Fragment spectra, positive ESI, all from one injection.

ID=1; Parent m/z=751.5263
97.0668[11]
123.0432[22]
123.0829[9]
137.0600[9]
181.0861[8]
197.0804[10]
209.0809[12]
211.0973[16] C11H15O4+
223.0972[10] C12H15O4+
237.1143[7]
253.1031[7]
253.1413[7]
255.1250[9]
293.1777[9] C17H25O4+
341.1579[7]
355.2828[7]
381.1920[9]
385.1880[7] C19H29O8+
395.2082[7]
403.2047[7]
749.5067[37]
751.5261[999] C37H76NaO13+ precursor
Assignment: Ion formula probably C37H76NaO13+. This ion alone may not settle the call. RT = 7.6 min

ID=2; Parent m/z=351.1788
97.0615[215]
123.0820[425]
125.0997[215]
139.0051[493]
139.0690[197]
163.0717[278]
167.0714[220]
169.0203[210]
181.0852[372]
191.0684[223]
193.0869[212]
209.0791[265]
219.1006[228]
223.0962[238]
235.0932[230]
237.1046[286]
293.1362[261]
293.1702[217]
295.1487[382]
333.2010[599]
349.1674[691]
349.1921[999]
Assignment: Ion formula probably C17H28NaO6+. This spectrum alone may not be enough to confirm it. RT = 4.7 min

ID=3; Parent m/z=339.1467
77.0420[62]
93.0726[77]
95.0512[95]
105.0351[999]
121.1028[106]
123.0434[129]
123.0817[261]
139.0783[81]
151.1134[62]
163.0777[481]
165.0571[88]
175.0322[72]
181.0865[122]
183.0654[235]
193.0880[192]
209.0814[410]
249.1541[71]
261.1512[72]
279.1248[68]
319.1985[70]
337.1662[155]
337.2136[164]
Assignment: Losses from the precursor: C6H10O4 to 193.0880. Low-mass fragments fit 151.1134 C10H15O+, 121.1028 C9H13+. RT = 7.4 min

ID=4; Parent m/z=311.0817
92.0503[192] C6H6N+ (*c1ccc(N)cc1)
108.0451[425] C6H6NO+
127.0508[41] C5H7N2O2+
141.0535[45]
154.0617[120] C6H8N3O2+ (*Nc1cc(OC)nc(OC)n1)
155.0688[66]
156.0117[331] C6H6NO2S+ (*S(=O)(=O)c1ccc(N)cc1)
156.0773[999] C6H10N3O2+ (*Nc1cc(OC)nc(OC)n1)
157.0799[60]
173.0586[98]
218.0233[73] C6H8N3O4S+ (*S(=O)(=O)Nc1cc(OC)nc(OC)n1)
230.0797[49]
245.1041[111] C12H13N4O2+ (loss of H2O2S)
311.0812[135] C12H15N4O4S+ precursor
Assignment: [M+H]+ of C12H14N4O4S, probably Sulfadimethoxine, COc1cc(NS(=O)(=O)c2ccc(N)cc2)nc(OC)n1. RT = 4.3 min.
Candidates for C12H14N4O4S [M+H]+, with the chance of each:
  Sulfadimethoxine, COc1cc(NS(=O)(=O)c2ccc(N)cc2)nc(OC)n1 (79%)
  sulphamoprine, COc1cc(OC)nc(NS(=O)(=O)c2ccc(N)cc2)n1 (9%)
  Sulfadoxine, COc1ncnc(NS(=O)(=O)c2ccc(N)cc2)c1OC (5%)
  none of these (7%)

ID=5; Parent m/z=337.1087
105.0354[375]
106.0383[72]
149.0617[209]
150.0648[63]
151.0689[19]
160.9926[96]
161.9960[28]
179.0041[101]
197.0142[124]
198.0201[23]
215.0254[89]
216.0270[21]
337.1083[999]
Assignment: Ion formula C18H18NaO5+; adduct and structure open. RT = 6.4 min

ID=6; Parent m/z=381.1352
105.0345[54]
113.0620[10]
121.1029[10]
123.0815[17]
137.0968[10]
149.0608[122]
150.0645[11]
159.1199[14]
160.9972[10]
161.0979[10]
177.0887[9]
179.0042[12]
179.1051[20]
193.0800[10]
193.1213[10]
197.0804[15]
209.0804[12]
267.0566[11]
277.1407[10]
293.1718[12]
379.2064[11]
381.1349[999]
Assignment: Low-mass fragments fit 121.1029 C9H13+. RT = 6.4 min

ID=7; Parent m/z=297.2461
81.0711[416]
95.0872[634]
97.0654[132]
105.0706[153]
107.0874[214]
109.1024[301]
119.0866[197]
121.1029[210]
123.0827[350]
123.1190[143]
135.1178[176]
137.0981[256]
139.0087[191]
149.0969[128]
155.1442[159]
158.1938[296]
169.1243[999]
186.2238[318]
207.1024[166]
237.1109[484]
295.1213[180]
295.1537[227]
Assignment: Low-mass fragments fit 135.1178 C10H15+, 109.1024 C8H13+, 95.0872 C7H11+, 81.0711 C6H9+. RT = 7.4 min

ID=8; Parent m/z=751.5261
123.0443[11]
123.0814[7]
137.0605[16]
181.0855[16]
197.0805[15]
209.0826[17]
211.0976[7] C11H15O4+
221.1143[7]
223.0974[7] C12H15O4+
239.1285[7] C13H19O4+
267.1317[6]
285.1348[6] C14H21O6+
297.1350[8] C15H21O6+
329.1617[10] C16H25O7+
341.1608[7] C17H25O7+
385.1866[8]
387.2045[7]
403.1967[8]
407.2051[7]
749.4449[12]
749.5178[21]
751.5255[999] C37H76NaO13+ precursor
Assignment: Ion formula probably C37H76NaO13+. This ion alone may not settle the call. RT = 7.6 min

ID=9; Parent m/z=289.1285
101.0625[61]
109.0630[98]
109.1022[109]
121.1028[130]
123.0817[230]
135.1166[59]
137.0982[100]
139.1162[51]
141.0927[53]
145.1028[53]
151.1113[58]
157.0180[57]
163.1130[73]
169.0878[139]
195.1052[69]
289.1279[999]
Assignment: Losses from the precursor: C6H12O6 to 109.0630. Low-mass fragments fit 141.0927 C8H13O2+, 121.1028 C9H13+, 109.1022 C8H13+. Tentative formulas, best first: C14H17N4O3+, score 0.22. RT = 8.2 min

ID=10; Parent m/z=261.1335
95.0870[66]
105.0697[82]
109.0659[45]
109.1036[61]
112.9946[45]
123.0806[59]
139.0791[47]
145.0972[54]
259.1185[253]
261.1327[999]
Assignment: Ion formula probably C12H21O6+. RT = 8.1 min

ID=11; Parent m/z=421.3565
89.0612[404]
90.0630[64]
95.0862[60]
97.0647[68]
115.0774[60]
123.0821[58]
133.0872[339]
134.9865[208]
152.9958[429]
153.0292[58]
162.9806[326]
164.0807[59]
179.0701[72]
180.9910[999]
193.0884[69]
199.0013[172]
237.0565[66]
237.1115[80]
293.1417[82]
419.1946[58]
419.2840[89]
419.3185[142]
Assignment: Ion formula probably C23H49O6+. Much of the strong signal is not assigned to this ion. RT = 8.0 min

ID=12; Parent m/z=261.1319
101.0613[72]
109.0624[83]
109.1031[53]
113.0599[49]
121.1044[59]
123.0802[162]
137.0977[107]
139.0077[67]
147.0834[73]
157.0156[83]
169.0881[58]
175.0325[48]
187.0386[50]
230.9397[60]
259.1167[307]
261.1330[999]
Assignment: Low-mass fragments fit 137.0977 C9H13O+. Tentative formulas, best first: C13H17N4O2+, score 0.09. RT = 5.9 min

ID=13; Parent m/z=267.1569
95.0848[18]
105.0712[14] C8H9+
113.0612[10] C6H9O2+
121.0632[9]
123.0815[28]
133.0190[12]
139.0064[14]
145.1013[10] C11H13+
153.0524[15] C6H10NaO3+
161.0950[12]
163.1098[10] C9H16NaO+
167.1030[10] C8H16NaO2+
169.0841[10] C7H14NaO3+ (loss of C6H10O)
193.0833[14] C9H14NaO3+ (loss of C4H10O)
209.0788[35]
221.1158[14] C11H18NaO3+ (loss of C2H6O)
249.1462[221] C13H22NaO3+ (loss of H2O)
250.1480[21]
265.1082[17]
265.1400[43]
267.1567[999] C13H24NaO4+ precursor
Assignment: [M+Na]+ of C13H24O4; a weak lead is Brassylic acid, O=C(O)CCCCCCCCCCCC(=O)O or something close to it. RT = 3.8 min.
Candidates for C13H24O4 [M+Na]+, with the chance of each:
  Brassylic acid, O=C(O)CCCCCCCCCCCC(=O)O (37%)
  7-Megastigmene-3,5,6,9-tetraol, CC(O)C=CC1(O)C(C)(C)CC(O)CC1(C)O (3%)
  none of these (60%)

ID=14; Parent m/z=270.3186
102.1287[39] C6H16N+
119.0879[17]
123.0832[18]
137.0971[27]
157.0185[14]
184.2077[14] C12H26N+ (loss of C6H14)
186.2234[326] C12H28N+ (loss of C6H12)
187.2278[41]
270.3186[999] C18H40N+ precursor
Assignment: Ion formula C18H40N+; adduct and structure open. Likely class: Organonitrogen compounds. This scan alone may not settle the call. RT = 6.6 min

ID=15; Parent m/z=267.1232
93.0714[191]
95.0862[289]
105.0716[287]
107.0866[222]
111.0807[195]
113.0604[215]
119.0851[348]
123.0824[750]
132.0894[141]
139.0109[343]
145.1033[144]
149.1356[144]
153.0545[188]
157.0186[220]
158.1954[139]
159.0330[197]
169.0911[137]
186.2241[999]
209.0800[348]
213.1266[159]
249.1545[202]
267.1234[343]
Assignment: Ion formula probably C14H19O5+. This spectrum alone may not be enough to confirm it. Much of the strong signal is not assigned to this ion. RT = 6.7 min

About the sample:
Mass spectrometer: maXis
Sample: method: C18 RP-UHPLC, positive ESI, Bruker maXis Impact HD; run type: blank
Title: feeding study
Repository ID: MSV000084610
